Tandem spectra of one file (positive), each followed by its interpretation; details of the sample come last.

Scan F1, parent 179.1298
ABUNDANT | 137.0826 [C6H9N4+ (loss of C3H6)]
LESS ABUNDANT | 95.0604 [C5H7N2+ (loss of C4H8N2)]	179.1293 [C9H15N4+ precursor]	138.1030 [C7H12N3+ (loss of C2H3N)]	139.0982 [C6H11N4+ (loss of C3H4)]	110.0714 [C5H8N3+ (loss of C4H7N)]
LOW ABUNDANCE | 97.0762 [C5H9N2+ (loss of C4H6N2)]	138.0860	68.0498 [C4H6N+]	136.0874 [C7H10N3+ (loss of C2H5N)]	161.0821	81.0449 [C4H5N2+ (loss of C5H10N2)]	122.0716 [C6H8N3+ (loss of C3H7N)]	112.0870 [C5H10N3+ (loss of C4H5N)]	124.0871 [C6H10N3+ (loss of C3H5N)]	120.0560 [C6H6N3+ (loss of C3H9N)]	111.0919 [C6H11N2+ (loss of C3H4N2)]	96.0556 [C4H6N3+ (loss of C5H9N)]	116.9720	56.0500 [C3H6N+]
Annotation: Ion C9H15N4+, likely [M+H]+ of C9H14N4; structure open. Estimated probability 0.71. Observed at 7.6 min.

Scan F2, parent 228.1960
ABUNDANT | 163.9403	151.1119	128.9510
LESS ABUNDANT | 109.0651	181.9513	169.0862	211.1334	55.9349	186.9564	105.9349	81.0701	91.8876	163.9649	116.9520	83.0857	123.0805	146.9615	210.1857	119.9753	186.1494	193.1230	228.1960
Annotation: Ion formula probably C13H26NO2+. Much of the strong signal is not assigned to this ion. Observed at 3.0 min.

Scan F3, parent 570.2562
ABUNDANT | 89.0598 [C4H9O2+]	59.0496 [C3H7O+]
LESS ABUNDANT | 133.0864 [C6H13O3+]	167.9798	101.0961 [C6H13O+]	103.0755 [C5H11O2+]	145.1225 [C8H17O2+]	509.2047	57.0703 [C4H9+]	101.0597 [C5H9O2+]	87.0441 [C4H7O2+]	147.1016 [C7H15O3+]	90.9765	124.9379
LOW ABUNDANCE | 177.1121 [C8H17O4+]	117.0911 [C6H13O2+]	55.0548 [C4H7+]	131.1069 [C7H15O2+]	91.8896	188.8492	59.9588	85.0649 [C5H9O+]
Annotation: Ion formula probably C27H40NO12+. This spectrum alone may not be enough to confirm it. Estimated probability 0.59. Observed at 5.0 min.
Chance of each structure for C27H36O12 [M+NH4]+: Lyoniside, COc1cc(C2c3c(cc(OC)c(O)c3OC)CC(CO)C2COC2OCC(O)C(O)C2O)cc(OC)c1O: 17%; not listed: 83%

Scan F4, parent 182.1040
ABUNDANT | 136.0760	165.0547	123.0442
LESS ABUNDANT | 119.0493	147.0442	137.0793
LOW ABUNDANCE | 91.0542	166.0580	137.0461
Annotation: By mass alone: 136.0760 C8H10NO+, 123.0442 C7H7O2+. Observed at 0.3 min.

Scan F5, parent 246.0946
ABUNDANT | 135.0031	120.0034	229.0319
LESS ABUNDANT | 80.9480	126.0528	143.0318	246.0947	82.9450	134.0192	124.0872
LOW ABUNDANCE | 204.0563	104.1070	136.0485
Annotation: The ion is C8H17NNaO6+. Another ion of the same compound would help confirm this. Much of the strong signal is not assigned to this ion. Observed at 0.2 min.

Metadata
Organism or sample type: Homo sapiens
Acquired on: Q Exactive
Study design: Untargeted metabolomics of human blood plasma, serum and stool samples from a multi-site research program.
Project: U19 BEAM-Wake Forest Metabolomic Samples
